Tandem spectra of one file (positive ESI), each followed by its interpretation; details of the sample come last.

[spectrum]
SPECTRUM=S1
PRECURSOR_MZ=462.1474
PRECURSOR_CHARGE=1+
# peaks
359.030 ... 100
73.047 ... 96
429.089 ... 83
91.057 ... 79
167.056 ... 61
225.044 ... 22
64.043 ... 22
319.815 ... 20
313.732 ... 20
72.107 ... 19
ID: Likely siloxane background ion. Observed at 18.7 min. Energy setting: 40.

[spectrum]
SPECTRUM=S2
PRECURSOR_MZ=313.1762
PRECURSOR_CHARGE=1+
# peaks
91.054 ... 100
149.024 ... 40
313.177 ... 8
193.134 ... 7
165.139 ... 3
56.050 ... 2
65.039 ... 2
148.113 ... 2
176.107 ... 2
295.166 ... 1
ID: Tentative formulas, best first: C15H25N2O5+ (93% of fragment height). Top candidate: [M+H]+ of C15H24N2O5. Under C15H25N2O5+: main product ions: 193.134 C11H17N2O+, 149.024 C8H5O3+, 91.054 C7H7+. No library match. The spectrum may be mixed. Observed at 18.7 min. Energy setting: 40.

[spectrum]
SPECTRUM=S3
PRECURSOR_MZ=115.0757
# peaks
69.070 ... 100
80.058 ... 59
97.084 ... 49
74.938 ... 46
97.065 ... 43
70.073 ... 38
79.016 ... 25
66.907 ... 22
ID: C6H11O2+; most likely C6H10O2 as [M+H]+. No structure assigned. Observed at 18.7 min. Energy setting: 40.

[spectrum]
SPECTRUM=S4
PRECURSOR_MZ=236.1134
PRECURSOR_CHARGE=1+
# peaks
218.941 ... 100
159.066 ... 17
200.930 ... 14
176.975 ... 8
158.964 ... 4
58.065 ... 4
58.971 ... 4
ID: The ion is C9H18NO6+. Much of the strong signal is not assigned to this ion. The spectrum may be mixed. Observed at 18.7 min. Energy setting: 40.

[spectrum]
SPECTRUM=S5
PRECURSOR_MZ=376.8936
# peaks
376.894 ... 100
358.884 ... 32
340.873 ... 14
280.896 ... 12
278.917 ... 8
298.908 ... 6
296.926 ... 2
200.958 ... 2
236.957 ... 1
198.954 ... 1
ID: Likely inorganic or metal-containing ion. Observed at 18.7 min. Energy setting: 40.

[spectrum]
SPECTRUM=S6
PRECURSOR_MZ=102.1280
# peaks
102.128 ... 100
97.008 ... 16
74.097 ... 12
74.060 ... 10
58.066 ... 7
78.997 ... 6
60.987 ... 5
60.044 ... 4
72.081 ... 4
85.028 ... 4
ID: The ion is C6H16N+. This scan alone may not settle the call. The spectrum may be mixed. Observed at 18.8 min. Energy setting: 40.

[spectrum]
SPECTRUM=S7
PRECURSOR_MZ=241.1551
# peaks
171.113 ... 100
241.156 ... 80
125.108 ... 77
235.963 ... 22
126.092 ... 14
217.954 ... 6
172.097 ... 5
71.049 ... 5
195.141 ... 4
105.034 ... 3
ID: Ion formula probably C12H21N2O3+. Observed at 18.8 min. Energy setting: 40.
Fragment ions: 71.049 C4H7O+ (C8H14N2O2 lost); 125.108 C7H13N2+ (C5H8O3 lost); 126.092 C7H12NO+ (C5H9NO2 lost); 171.113 C8H15N2O2+ (C4H6O lost); 172.097 C8H14NO3+ (C4H7N lost); 241.156 precursor

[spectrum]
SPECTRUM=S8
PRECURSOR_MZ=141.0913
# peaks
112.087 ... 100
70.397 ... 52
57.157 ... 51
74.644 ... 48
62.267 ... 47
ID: The ion is C8H13O2+. This scan alone may not settle the call. Much of the strong signal is not assigned to this ion. The spectrum may be mixed. Observed at 18.8 min. Energy setting: 40.

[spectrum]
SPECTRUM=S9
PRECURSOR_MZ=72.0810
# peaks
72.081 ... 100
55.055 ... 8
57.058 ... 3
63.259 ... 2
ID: The ion is C4H10N+. Possibly formed in the source. Observed at 18.8 min. Energy setting: 40.
Fragment ions: 55.055 C4H7+ (NH3 lost); 72.081 precursor

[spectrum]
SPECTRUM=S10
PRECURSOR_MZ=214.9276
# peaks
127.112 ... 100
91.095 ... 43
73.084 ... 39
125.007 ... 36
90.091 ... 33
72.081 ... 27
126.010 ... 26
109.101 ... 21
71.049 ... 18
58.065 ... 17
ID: The ion is CH6KO6P2+. This ion alone may not settle the call. The spectrum may be mixed. Observed at 18.8 min. Energy setting: 40.

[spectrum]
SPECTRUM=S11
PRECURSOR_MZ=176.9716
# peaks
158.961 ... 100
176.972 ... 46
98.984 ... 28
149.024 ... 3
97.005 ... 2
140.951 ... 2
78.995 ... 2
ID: [M+H]+ of CH6O6P2; a weak lead is Medronic acid, O=P(O)(O)CP(=O)(O)O or something close to it. Class: Organic phosphonic acids and derivatives. Observed at 18.8 min. Energy setting: 40.
Fragment ions: 158.961 CH5O5P2+ (H2O lost); 176.972 precursor
Possible structures for CH6O6P2 [M+H]+ (probability): Medronic acid, O=P(O)(O)CP(=O)(O)O 0.47; none of these 0.53

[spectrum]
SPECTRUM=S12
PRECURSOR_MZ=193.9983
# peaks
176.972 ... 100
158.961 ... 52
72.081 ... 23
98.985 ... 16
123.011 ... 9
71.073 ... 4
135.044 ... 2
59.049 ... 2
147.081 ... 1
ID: [M+NH4]+ of CH6O6P2, probably Medronic acid, O=P(O)(O)CP(=O)(O)O. Observed at 18.8 min. Energy setting: 40.
Fragment ions: 158.961 CH5O5P2+ (H2O + NH3 lost); 176.972 CH7O6P2+ (NH3 lost)
Possible structures for CH6O6P2 [M+NH4]+ (probability): Medronic acid, O=P(O)(O)CP(=O)(O)O 0.80; none of these 0.20

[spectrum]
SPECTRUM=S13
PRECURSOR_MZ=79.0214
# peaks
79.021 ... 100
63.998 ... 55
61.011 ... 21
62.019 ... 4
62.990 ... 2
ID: Likely Dimethyl sulfoxide, C[S+](C)[O-] or a close isomer (C2H6OS, [M+H]+). Observed at 18.8 min. Energy setting: 40.
Fragment ions: 61.011 C2H5S+ (H2O lost); 62.990 CH3OS+ (CH4 lost); 79.021 precursor
Possible structures for C2H6OS [M+H]+ (probability): Dimethyl sulfoxide, C[S+](C)[O-] 0.45; none of these 0.55

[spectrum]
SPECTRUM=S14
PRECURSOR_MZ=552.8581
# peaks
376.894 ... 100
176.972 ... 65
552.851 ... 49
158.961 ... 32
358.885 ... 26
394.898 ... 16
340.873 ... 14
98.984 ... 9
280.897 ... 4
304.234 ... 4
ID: Likely inorganic or metal-containing ion. Observed at 18.8 min. Energy setting: 40.

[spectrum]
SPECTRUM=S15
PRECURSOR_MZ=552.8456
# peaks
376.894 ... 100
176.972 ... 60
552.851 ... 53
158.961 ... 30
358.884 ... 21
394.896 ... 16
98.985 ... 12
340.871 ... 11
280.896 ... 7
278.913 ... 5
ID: Likely inorganic or metal-containing ion. The spectrum may be mixed. Observed at 18.8 min. Energy setting: 40.

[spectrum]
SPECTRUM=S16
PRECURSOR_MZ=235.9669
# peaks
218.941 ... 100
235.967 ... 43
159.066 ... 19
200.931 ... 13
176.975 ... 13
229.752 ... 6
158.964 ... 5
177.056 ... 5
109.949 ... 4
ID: Likely inorganic or metal-containing ion. Observed at 18.8 min. Energy setting: 40.

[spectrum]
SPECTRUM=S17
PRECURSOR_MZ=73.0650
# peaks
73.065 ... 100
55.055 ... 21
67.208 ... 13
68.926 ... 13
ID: The ion is C4H9O+. Possibly formed in the source. Observed at 18.8 min. Energy setting: 40.

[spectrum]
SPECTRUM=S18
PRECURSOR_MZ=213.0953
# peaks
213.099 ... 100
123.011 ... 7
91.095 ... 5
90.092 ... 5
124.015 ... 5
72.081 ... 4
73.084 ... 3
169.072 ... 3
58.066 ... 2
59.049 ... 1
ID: By mass alone: 169.072 C6H9N4O2+, 90.092 C4H12NO+, 59.049 C3H7O+, 58.066 C3H8N+. Formula: undetermined. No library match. The spectrum may be mixed. Observed at 18.8 min. Energy setting: 40.

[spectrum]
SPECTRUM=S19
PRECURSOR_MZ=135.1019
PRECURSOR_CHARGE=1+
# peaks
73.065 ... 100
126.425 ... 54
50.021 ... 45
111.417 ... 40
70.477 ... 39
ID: The ion is C6H15O3+. This scan alone may not settle the call. Much of the strong signal is not assigned to this ion. Observed at 18.8 min. Energy setting: 40.

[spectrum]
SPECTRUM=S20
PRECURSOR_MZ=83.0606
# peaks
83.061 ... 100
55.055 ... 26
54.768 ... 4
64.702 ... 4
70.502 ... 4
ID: The ion is C4H7N2+. This scan alone may not settle the call. Observed at 18.8 min. Energy setting: 40.

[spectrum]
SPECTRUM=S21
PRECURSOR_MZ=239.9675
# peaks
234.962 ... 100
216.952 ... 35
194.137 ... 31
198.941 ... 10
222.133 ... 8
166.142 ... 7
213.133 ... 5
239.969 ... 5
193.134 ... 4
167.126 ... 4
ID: Likely inorganic or metal-containing ion. The spectrum may be mixed. Observed at 18.8 min. Energy setting: 40.

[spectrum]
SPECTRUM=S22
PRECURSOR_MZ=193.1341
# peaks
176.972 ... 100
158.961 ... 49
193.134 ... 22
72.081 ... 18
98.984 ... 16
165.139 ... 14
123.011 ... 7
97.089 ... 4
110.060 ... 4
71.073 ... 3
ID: The ion is C11H17N2O+. This scan alone may not settle the call. Much of the strong signal is not assigned to this ion. Observed at 18.8 min. Energy setting: 40.

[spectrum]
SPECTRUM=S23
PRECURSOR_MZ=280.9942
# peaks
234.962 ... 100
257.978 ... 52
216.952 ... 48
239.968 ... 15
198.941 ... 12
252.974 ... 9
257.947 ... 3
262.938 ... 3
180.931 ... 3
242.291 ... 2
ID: Likely inorganic or metal-containing ion. Observed at 18.8 min. Energy setting: 40.

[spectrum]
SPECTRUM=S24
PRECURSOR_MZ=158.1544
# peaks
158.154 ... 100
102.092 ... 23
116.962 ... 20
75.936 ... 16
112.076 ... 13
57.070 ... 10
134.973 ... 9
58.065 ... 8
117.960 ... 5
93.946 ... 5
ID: Ion formula probably C9H20NO+. Observed at 18.8 min. Energy setting: 40.

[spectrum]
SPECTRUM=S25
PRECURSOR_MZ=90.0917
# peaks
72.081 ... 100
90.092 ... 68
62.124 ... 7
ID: [M+H]+ of C4H11NO, probably Dimethylethanolamine, CN(C)CCO. This scan alone may not settle the call. Observed at 18.8 min. Energy setting: 40.
Fragment ions: 72.081 C4H10N+ (H2O lost); 90.092 precursor
Possible structures for C4H11NO [M+H]+ (probability): Dimethylethanolamine, CN(C)CCO 0.76; none of these 0.24

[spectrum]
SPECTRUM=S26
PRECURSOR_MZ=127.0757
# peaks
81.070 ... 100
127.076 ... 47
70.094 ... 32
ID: Ion formula probably C7H11O2+. Possibly formed in the source. The spectrum may be mixed. Observed at 18.9 min. Energy setting: 40.
Fragment ions: 81.070 C6H9+ (CH2O2 lost); 127.076 precursor

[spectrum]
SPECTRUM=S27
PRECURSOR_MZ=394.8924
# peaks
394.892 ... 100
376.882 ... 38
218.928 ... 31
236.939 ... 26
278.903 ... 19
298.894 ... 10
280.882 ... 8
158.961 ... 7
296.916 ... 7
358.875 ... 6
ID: Likely inorganic or metal-containing ion. Observed at 18.9 min. Energy setting: 40.

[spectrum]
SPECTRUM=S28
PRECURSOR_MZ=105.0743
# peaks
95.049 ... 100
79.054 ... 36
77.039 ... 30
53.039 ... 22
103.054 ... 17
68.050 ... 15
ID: Formula: undetermined. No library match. The spectrum may be mixed. Observed at 18.9 min. Energy setting: 40.

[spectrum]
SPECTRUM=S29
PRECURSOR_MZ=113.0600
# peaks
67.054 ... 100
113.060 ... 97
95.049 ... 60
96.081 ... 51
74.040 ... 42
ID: C6H9O2+; most likely C6H8O2 as [M+H]+. No structure assigned. The spectrum may be mixed. Observed at 18.9 min. Energy setting: 40.
Fragment ions: 67.054 C5H7+ (CH2O2 lost); 95.049 C6H7O+ (H2O lost); 113.060 precursor
Possible structures for C6H8O2 [M+H]+ (probability): Parasorbic acid, CC1CC=CC(=O)O1 0.18; none of these 0.82

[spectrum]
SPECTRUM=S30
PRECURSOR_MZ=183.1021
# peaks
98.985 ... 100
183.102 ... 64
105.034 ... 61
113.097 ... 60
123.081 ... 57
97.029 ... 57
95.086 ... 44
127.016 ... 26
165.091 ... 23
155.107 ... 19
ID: The ion is C10H15O3+. Observed at 18.9 min. Energy setting: 40.
Fragment ions: 95.086 C7H11+ (C3H4O3 lost); 97.029 C5H5O2+ (C5H10O lost); 105.034 C7H5O+ (C3H10O2 lost); 113.097 C7H13O+ (C3H2O2 lost); 123.081 C8H11O+ (C2H4O2 lost); 155.107 C9H15O2+ (CO lost); 165.091 C10H13O2+ (H2O lost); 183.102 precursor

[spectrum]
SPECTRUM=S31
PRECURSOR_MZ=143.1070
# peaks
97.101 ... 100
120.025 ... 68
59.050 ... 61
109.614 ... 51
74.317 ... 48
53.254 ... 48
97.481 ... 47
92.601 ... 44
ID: C8H15O2+; most likely C8H14O2 as [M+H]+. No structure assigned. Much of the strong signal is not assigned to this ion. Observed at 18.9 min. Energy setting: 40.

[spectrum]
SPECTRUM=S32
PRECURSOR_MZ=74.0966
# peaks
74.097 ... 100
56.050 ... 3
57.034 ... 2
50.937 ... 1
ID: The ion is C4H12N+. Possibly formed in the source. The spectrum may be mixed. Observed at 18.9 min. Energy setting: 40.

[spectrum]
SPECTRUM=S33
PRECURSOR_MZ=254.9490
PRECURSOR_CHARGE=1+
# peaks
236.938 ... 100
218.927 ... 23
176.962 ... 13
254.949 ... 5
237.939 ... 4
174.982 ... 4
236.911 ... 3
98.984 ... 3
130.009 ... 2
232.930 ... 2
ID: Likely inorganic or metal-containing ion. Observed at 18.9 min. Energy setting: 40.

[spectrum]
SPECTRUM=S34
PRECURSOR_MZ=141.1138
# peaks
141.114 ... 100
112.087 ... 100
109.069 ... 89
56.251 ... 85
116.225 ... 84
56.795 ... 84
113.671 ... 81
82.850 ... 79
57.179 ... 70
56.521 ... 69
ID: C6H13N4+; most likely C6H12N4 as [M+H]+. No structure assigned. Much of the strong signal is not assigned to this ion. The spectrum may be mixed. Observed at 18.9 min. Energy setting: 40.

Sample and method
Acquired on: Thermo Q Exactive HF-X Orbitrap
Sample metadata: run type: pooled QC; method: positive ion data-dependent MS/MS; material: Blood (serum); chromatography: HILIC; SeQuant ZIC- pHILIC (150 x 2.1mm,5um)
Dataset: Aromatic Microbial Metabolite Hippuric Acid Potentiates Pro-Inflammatory Responses in Macrophages through TLR-MyD88 Signaling and Lipid Remodeling - Non-targeted metabolomics of C57BL/6 mice infected with Escherichia coli
